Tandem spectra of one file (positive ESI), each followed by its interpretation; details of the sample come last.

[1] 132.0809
77.0374; 0.135,
81.0518; 0.051,
89.0392; 0.067 C7H5+ (C2H5N lost),
90.0356; 0.042,
90.8997; 0.030,
91.0542; 0.050 C7H7+ (C2H3N lost),
93.0605; 0.034,
94.0555; 0.035,
103.0531; 0.124,
105.0682; 0.022,
106.0745; 0.044,
109.8977; 0.049,
115.0536; 0.268 C9H7+ (NH3 lost),
116.0565; 0.123,
117.0575; 1.000 C8H7N+•,
118.0611; 0.086,
118.8910; 0.050,
120.0234; 0.035,
128.0491; 0.119,
130.0648; 0.463,
132.0797; 0.333 precursor
Composition C9H10N+; not identified further. A better scan would help confirm this. Estimated probability 0.97. Elutes at 2.0 min.

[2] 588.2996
81.0332; 0.097 C5H5O+,
89.0736; 0.074,
115.0553; 0.089,
127.0510; 0.071 C5H7N2O2+,
129.1070; 0.120,
132.0676; 0.072,
173.0898; 0.108,
173.1269; 0.070,
174.0874; 0.110 C6H12N3O3+,
187.1082; 0.900 C8H15N2O3+,
188.0691; 0.171 C9H8N4O+•,
189.0800; 0.088,
198.0888; 0.113,
202.0811; 0.451,
203.0850; 0.141,
222.0855; 0.079,
259.1042; 0.145 C9H15N4O5+,
269.0945; 0.088,
275.1375; 0.138,
285.1193; 1.000,
286.1237; 0.143,
286.1749; 0.116,
299.1659; 0.084,
302.1475; 0.070,
303.1340; 0.599,
340.1549; 0.080,
356.1894; 0.071,
357.1740; 0.089,
384.1853; 0.154,
385.1953; 0.093,
418.2559; 0.088,
423.1859; 0.070,
555.1798; 0.071,
585.3337; 0.072,
586.2836; 0.131,
586.3306; 0.083
Likely formula C24H41N7O10 ([M+H]+, ion C24H42N7O10+). Class: Carboxylic acids and derivatives. Estimated probability 0.87. Elutes at 2.0 min.

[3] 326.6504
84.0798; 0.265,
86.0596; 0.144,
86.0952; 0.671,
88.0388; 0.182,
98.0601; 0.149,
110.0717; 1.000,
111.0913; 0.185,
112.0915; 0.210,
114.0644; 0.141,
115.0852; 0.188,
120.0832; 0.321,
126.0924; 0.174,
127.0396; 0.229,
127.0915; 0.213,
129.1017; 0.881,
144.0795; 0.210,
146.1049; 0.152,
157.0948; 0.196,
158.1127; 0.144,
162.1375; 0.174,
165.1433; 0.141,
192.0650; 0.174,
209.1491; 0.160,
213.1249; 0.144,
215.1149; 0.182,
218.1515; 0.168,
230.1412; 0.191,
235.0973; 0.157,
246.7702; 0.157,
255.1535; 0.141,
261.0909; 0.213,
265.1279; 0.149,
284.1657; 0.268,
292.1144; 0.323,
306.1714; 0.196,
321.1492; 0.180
Fragments with one fitting formula: 111.0913 C6H11N2+, 88.0388 C3H6NO2+, 86.0596 C4H8NO+, 84.0798 C5H10N+. Possible markers: 84.0798 (lysine or pipecolate immonium). No confident formula. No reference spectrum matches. Elutes at 1.8 min.

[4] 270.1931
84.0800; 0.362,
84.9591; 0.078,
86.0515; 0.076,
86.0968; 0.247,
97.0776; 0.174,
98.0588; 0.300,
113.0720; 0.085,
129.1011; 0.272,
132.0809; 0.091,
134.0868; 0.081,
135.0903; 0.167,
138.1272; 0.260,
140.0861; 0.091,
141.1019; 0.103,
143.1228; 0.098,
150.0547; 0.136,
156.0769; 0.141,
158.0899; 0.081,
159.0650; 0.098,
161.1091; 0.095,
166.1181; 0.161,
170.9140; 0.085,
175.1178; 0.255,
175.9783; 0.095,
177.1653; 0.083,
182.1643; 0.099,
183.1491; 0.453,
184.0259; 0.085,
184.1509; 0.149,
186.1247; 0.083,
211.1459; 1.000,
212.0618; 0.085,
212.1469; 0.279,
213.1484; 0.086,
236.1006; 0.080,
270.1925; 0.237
Ion formula probably C12H24N5O2+. A better scan would help confirm this. Elutes at 1.7 min.

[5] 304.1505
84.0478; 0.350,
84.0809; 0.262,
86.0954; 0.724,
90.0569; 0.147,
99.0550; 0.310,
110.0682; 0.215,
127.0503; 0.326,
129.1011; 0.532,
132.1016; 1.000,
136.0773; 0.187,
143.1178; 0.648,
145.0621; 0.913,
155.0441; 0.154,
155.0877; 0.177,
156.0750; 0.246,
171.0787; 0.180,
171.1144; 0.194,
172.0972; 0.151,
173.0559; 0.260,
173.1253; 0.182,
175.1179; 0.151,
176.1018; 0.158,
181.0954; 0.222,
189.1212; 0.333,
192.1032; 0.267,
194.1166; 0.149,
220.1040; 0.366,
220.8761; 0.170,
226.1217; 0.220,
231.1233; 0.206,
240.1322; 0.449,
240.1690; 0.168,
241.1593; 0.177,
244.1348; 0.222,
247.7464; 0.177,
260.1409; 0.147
Composition C12H22N3O6+; not identified further. Elutes at 1.8 min.

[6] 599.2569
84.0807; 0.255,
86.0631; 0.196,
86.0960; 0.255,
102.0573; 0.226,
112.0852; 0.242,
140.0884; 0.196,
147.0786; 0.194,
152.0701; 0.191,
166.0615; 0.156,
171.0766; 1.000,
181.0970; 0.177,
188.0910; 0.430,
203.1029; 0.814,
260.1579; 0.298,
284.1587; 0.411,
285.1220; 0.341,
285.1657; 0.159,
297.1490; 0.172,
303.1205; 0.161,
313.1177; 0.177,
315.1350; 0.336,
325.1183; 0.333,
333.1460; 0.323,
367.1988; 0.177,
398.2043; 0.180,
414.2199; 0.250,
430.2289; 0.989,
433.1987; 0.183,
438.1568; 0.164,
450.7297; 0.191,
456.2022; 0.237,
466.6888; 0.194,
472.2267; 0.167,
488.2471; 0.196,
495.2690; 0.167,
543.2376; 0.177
Fragments with one fitting formula: 86.0960 C5H12N+, 84.0807 C5H10N+. Possible markers: 86.0960 (leucine or isoleucine immonium), 84.0807 (lysine or pipecolate immonium). No confident formula. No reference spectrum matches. Elutes at 1.6 min.

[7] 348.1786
84.0432; 0.107,
84.0809; 0.136 C5H10N+,
86.0962; 0.513 C5H12N+,
110.0718; 1.000 C5H8N3+,
126.0546; 0.104 C6H8NO2+,
129.1027; 0.453 C6H13N2O+,
130.0488; 0.091,
130.0880; 0.092,
131.0832; 0.106,
136.0731; 0.236,
137.0470; 0.085,
158.0891; 0.093,
167.0607; 0.086 C11H7N2+ (C3H19NO7 lost),
168.0759; 0.082 C7H10N3O2+ (C7H16O5 lost),
173.1288; 0.130 C8H17N2O2+ (C6H9NO5 lost),
175.1230; 0.083 C11H15N2+ (C3H11NO7 lost),
179.0831; 0.080,
181.0989; 0.130,
182.1155; 0.094,
185.1325; 0.097,
201.1243; 0.205 C9H17N2O3+ (C5H9NO4 lost),
208.1188; 0.083 C8H18NO5+ (C6H8N2O2 lost),
225.1244; 0.091 C11H17N2O3+ (C3H9NO4 lost),
227.1040; 0.145 C13H13N3O+•,
235.0811; 0.237 C9H15O7+ (C5H11N3 lost),
237.1387; 0.083,
244.1276; 0.118,
252.1101; 0.223 C12H16N2O4+•,
254.1624; 0.090,
257.1479; 0.081,
262.1460; 0.106,
269.1244; 0.109 C13H19NO5+•,
291.1183; 0.087 C11H19N2O7+ (C3H7N lost),
303.1236; 0.174,
322.1203; 0.090,
339.1366; 0.183
Ion formula probably C14H26N3O7+. A better scan would help confirm this. Estimated probability 0.63. Elutes at 1.7 min.

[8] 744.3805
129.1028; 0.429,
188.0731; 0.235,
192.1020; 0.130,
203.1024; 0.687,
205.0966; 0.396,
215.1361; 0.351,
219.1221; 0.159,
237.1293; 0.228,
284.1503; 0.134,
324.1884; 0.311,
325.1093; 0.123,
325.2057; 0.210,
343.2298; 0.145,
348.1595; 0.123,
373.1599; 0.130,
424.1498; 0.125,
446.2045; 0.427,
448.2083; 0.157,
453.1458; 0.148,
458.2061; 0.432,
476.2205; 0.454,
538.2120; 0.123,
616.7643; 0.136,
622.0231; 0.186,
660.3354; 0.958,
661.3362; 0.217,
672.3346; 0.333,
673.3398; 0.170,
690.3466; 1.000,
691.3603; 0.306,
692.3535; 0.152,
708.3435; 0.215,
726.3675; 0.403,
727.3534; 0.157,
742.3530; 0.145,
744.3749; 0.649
Neutral losses: NH3 to 727.3534, H2O to 726.3675, 3 H2O to 690.3466. Fragments with one fitting formula: 129.1028 C6H13N2O+. Tentative formulas, best first: C43H52F2N3O6+ 0.50; C44H53F3N3O2S+ 0.50. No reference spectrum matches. Elutes at 2.0 min.

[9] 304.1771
84.0823; 0.043,
86.0601; 0.023,
86.0969; 0.027,
91.0540; 0.077 C7H7+,
98.0589; 0.171,
120.0810; 0.179 C8H10N+ (C7H12N4O2 lost),
129.1044; 0.053,
130.0642; 0.036,
132.1037; 0.023,
145.0619; 0.034,
158.0933; 0.020,
172.1118; 0.048 C12H14N+ (C3H8N4O2 lost),
175.0849; 0.053,
200.1082; 0.113,
216.1473; 0.041,
217.1341; 0.411 C13H17N2O+ (C2H5N3O lost),
218.1366; 0.037,
244.1459; 0.047 C14H18N3O+ (CH4N2O lost),
245.1283; 1.000 C14H17N2O2+ (CH5N3 lost),
246.1326; 0.240,
287.1508; 0.071 C15H19N4O2+ (NH3 lost),
304.1756; 0.343 precursor
Likely N=C(N)NCCCC1NC(=O)C(Cc2ccccc2)NC1=O or a close isomer (C15H21N5O2, [M+H]+). Class: Carboxylic acids and derivatives. Estimated probability 0.74. Elutes at 1.9 min.
Structure candidates for C15H21N5O2 [M+H]+, most likely first: N=C(N)NCCCC1NC(=O)C(Cc2ccccc2)NC1=O (0.74) | something else (0.26)

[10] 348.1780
83.0624; 0.109,
84.0439; 0.154 C4H6NO+,
84.0800; 0.112 C5H10N+,
86.0969; 0.404 C5H12N+,
97.0509; 0.082,
102.0529; 0.129,
110.0705; 1.000 C5H8N3+,
111.0725; 0.124,
120.0806; 0.098 C8H10N+,
129.1030; 0.116 C6H13N2O+,
147.0771; 0.227 C5H11N2O3+,
147.1105; 0.125,
156.0760; 0.138 C6H10N3O2+ (C8H16O5 lost),
158.0881; 0.149,
165.0812; 0.093,
173.1270; 0.098,
175.1179; 0.122,
182.0822; 0.093 C9H12NO3+ (C5H14N2O4 lost),
187.1436; 0.113 C9H19N2O2+ (C5H7NO5 lost),
201.1233; 0.094 C9H17N2O3+ (C5H9NO4 lost),
207.0878; 0.112 C11H13NO3+•,
224.1127; 0.098 C8H18NO6+ (C6H8N2O lost),
227.1092; 0.313,
228.1196; 0.088 C6H18N3O6+ (C8H8O lost),
234.0985; 0.107 C9H16NO6+ (C5H10N2O lost),
235.0818; 0.091 C9H15O7+ (C5H11N3 lost),
244.1297; 0.263 C10H18N3O4+ (C4H8O3 lost),
252.1084; 0.262 C9H18NO7+ (C5H8N2 lost),
253.1081; 0.226 C13H17O5+ (CH9N3O2 lost),
291.1216; 0.213,
292.1343; 0.119,
303.1183; 0.110 C12H19N2O7+ (C2H7N lost),
321.1286; 0.292,
323.1194; 0.083,
339.1412; 0.411,
340.1439; 0.084
Ion formula probably C14H26N3O7+. A better scan would help confirm this. Estimated probability 0.72. Elutes at 1.8 min.

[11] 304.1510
84.0796; 0.449,
86.0606; 0.121 C4H8NO+,
86.0955; 1.000 C5H12N+,
87.1016; 0.163,
99.0551; 0.343 C4H7N2O+,
100.0353; 0.156,
110.0703; 0.686 C5H8N3+ (C7H14O6 lost),
112.0880; 0.225,
113.0739; 0.187,
115.0868; 0.203 C5H11N2O+ (C7H11NO5 lost),
120.0586; 0.135,
120.0763; 0.149 C3H10N3O2+ (C9H12O4 lost),
127.0477; 0.194,
128.0327; 0.196,
129.1028; 0.688 C6H13N2O+ (C6H9NO5 lost),
132.1019; 0.385 C6H14NO2+ (C6H8N2O4 lost),
142.0666; 0.123,
143.1177; 0.482 C7H15N2O+ (C5H7NO5 lost),
145.0603; 0.865 C5H9N2O3+ (C7H13NO3 lost),
155.0831; 0.310,
173.0562; 0.154 C6H9N2O4+ (C6H13NO2 lost),
181.1039; 0.130,
183.1033; 0.132,
185.1009; 0.270,
189.1233; 0.144 C8H17N2O3+ (C4H5NO3 lost),
205.1376; 0.118,
216.1280; 0.210,
224.1420; 0.137,
231.1335; 0.130 C10H19N2O4+ (C2H3NO2 lost),
236.1409; 0.118,
240.1312; 0.132,
244.1089; 0.158,
245.0712; 0.130,
271.1801; 0.175,
275.1150; 0.161,
287.1031; 0.128
Ion formula probably C12H22N3O6+. Estimated probability 0.55. Elutes at 1.8 min.
Structure candidates for C12H21N3O6 [M+H]+, most likely first: Asp-Gly-Ile, CCC(C)C(NC(=O)CNC(=O)C(N)CC(=O)O)C(=O)O (0.14) | Asp-Gly-Leu, CC(C)CC(NC(=O)CNC(=O)C(N)CC(=O)O)C(=O)O (0.09) | Gly-Asp-Ile, CCC(C)C(NC(=O)C(CC(=O)O)NC(=O)CN)C(=O)O (0.06) | Leu-Gly-Asp, CC(C)CC(N)C(=O)NCC(=O)NC(CC(=O)O)C(=O)O (0.04) | something else (0.67)

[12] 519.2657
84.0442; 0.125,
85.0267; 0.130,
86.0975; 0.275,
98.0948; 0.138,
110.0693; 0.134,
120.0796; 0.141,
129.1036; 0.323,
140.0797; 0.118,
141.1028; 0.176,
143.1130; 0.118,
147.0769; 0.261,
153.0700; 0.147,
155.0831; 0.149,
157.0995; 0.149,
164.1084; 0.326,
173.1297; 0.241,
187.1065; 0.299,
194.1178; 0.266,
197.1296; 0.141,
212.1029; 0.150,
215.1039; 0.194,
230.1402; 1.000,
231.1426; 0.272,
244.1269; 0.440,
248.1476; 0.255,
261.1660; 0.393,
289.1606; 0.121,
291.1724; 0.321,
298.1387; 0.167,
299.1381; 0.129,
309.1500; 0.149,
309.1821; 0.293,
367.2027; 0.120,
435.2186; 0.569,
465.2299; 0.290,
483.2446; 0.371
Neutral losses: 2 H2O to 483.2446. Fragments with one fitting formula: 141.1028 C7H13N2O+, 84.0442 C4H6NO+. No confident formula. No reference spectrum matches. Elutes at 1.9 min.

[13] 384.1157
84.0440; 0.184 C4H6NO+,
84.0801; 0.128 C5H10N+,
86.0590; 0.035,
86.0971; 0.071 C5H12N+,
91.0532; 0.129 C7H7+,
97.0306; 0.032,
101.0737; 0.056,
110.0700; 0.059,
119.0490; 0.055 C8H7O+,
120.0794; 0.040,
128.0804; 0.037,
129.0639; 0.036,
129.1012; 0.408,
136.0747; 0.737,
137.0736; 0.078,
143.0804; 0.073,
146.0917; 0.047 C5H12N3O2+,
147.0432; 0.060 C9H7O2+,
155.0826; 0.088,
162.0780; 0.279 C7H8N5+,
163.0760; 0.043 C10H11O2+,
171.0812; 0.050,
181.0964; 0.065 C9H13N2O2+,
188.0577; 0.119,
192.0502; 0.070 C6H10NO6+ (C8H8N4O2 lost),
206.0658; 0.062 C7H12NO6+ (C7H6N4O2 lost),
215.1388; 0.258,
216.1426; 0.036,
222.1241; 0.043 C11H16N3O2+ (C3H2N2O6 lost),
234.0630; 0.077 C9H8N5O3+ (C5H10O5 lost),
239.1509; 0.063,
240.1346; 0.096 C11H18N3O3+ (C3N2O5 lost),
244.1339; 0.051,
252.0727; 1.000 C9H10N5O4+ (C5H8O4 lost),
253.0744; 0.154,
272.1622; 0.048
[M+H]+ of C14H17N5O8, probably S-N6-succinyladenosine, O=C(O)CC(Nc1ncnc2c1ncn2C1OC(CO)C(O)C1O)C(=O)O. Class: Purine nucleosides. Estimated probability 0.79. Elutes at 1.7 min.
Structure candidates for C14H17N5O8 [M+H]+, most likely first: S-N6-succinyladenosine, O=C(O)CC(Nc1ncnc2c1ncn2C1OC(CO)C(O)C1O)C(=O)O (0.79) | something else (0.21)

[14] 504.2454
84.0444; 0.082 C4H6NO+,
86.0951; 0.059,
102.0560; 0.056,
129.0651; 0.068 C5H9N2O2+,
129.0995; 0.128,
130.0508; 0.100 C5H8NO3+,
130.0902; 0.074,
136.0757; 0.080 C8H10NO+,
137.0788; 0.062,
141.0652; 0.074 C6H9N2O2+,
143.1175; 0.098 C7H15N2O+,
147.0771; 0.508 C5H11N2O3+,
157.1386; 0.102,
171.0749; 0.064,
172.0689; 0.063,
187.1077; 0.226 C8H15N2O3+,
188.1035; 0.143 C7H14N3O3+,
189.1093; 0.063,
198.0857; 0.103,
199.0831; 0.077 C7H11N4O3+,
199.1124; 0.076 C14H15O+,
200.1745; 0.073 C10H22N3O+,
209.0919; 0.083 C10H13N2O3+,
216.0958; 0.057,
216.1245; 0.058 C11H14N5+,
217.1137; 0.094,
228.1281; 0.077,
233.1252; 0.124 C8H17N4O4+,
242.1470; 0.062 C6H20N5O5+,
244.1280; 1.000 C10H18N3O4+,
244.7795; 0.056,
245.1314; 0.090,
251.1480; 0.093 C11H23O6+,
261.1219; 0.124,
279.1382; 0.058 C19H19O2+,
315.1651; 0.059 C13H23N4O5+ (C11H11NO2 lost)
Ion formula probably C24H34N5O7+. Estimated probability 0.53. Elutes at 1.9 min.

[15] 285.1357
81.0707; 0.056 C6H9+,
82.0508; 0.071,
83.0602; 0.161 C4H7N2+,
84.0435; 0.139 C4H6NO+,
84.0808; 0.113 C5H10N+,
86.0957; 0.132 C5H12N+ (C10H5N3O2 lost),
93.0451; 0.068 C5H5N2+ (C10H12N2O2 lost),
99.0909; 0.057 C5H11N2+ (C10H6N2O2 lost),
100.0904; 0.068,
108.0540; 0.069,
110.0715; 1.000 C5H8N3+ (C10H9NO2 lost),
111.0567; 0.106,
111.0723; 0.117,
112.0847; 0.124,
120.0796; 0.281,
121.0384; 0.098,
121.0749; 0.059,
127.0858; 0.108 C6H11N2O+ (C9H6N2O lost),
129.1016; 0.181,
130.0629; 0.079,
136.0760; 0.077 C8H10NO+ (C7H7N3O lost),
143.1169; 0.117,
154.0956; 0.094,
156.0807; 0.129 C11H10N+ (C4H7N3O2 lost),
169.0627; 0.060,
195.0910; 0.063 C13H11N2+ (C2H6N2O2 lost),
203.0814; 0.082 C11H11N2O2+ (C4H6N2 lost),
208.0756; 0.062 C14H10NO+ (CH7N3O lost),
212.1185; 0.269 C13H14N3+ (C2H3NO2 lost),
213.1234; 0.079,
228.1437; 0.091,
235.1135; 0.067,
257.1458; 0.118,
267.1294; 0.102,
268.1134; 0.089,
285.1360; 0.280
Likely formula C15H16N4O2 ([M+H]+, ion C15H17N4O2+). A better scan would help confirm this. Estimated probability 0.75. Elutes at 1.8 min.
Structure candidates for C15H16N4O2 [M+H]+, most likely first: CYCLO(-HIS-PHE), O=C1NC(Cc2cnc[nH]2)C(=O)NC1Cc1ccccc1 (0.28) | something else (0.72)

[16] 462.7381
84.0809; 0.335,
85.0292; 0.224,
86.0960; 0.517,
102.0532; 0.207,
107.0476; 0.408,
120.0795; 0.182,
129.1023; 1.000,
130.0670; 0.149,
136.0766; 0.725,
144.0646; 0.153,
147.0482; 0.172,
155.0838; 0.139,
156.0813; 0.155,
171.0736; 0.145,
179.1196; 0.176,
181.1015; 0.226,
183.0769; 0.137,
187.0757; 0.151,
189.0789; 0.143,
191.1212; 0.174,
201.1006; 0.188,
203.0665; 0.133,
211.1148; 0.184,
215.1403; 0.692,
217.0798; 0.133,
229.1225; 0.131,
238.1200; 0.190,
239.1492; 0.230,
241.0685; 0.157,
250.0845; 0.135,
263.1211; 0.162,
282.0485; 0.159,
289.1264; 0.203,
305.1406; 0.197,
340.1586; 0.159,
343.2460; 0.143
Fragments with one fitting formula: 156.0813 C11H10N+, 144.0646 C6H10NO3+, 136.0766 C8H10NO+, 86.0960 C5H12N+, 85.0292 C4H5O2+, 84.0809 C5H10N+. Possible markers: 136.0766 (tyrosine immonium), 86.0960 (leucine or isoleucine immonium), 84.0809 (lysine or pipecolate immonium). No confident formula. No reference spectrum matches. Elutes at 1.7 min.

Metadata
Source given for the study: multiple bacteria species
MS platform: maXis
Method: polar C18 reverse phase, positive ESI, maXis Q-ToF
Material: bacterial culture
Medium: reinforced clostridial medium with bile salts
Time: 72 h anaerobic incubation
Extract: methanol
Strain: Acidaminococcus sp. D21
Study: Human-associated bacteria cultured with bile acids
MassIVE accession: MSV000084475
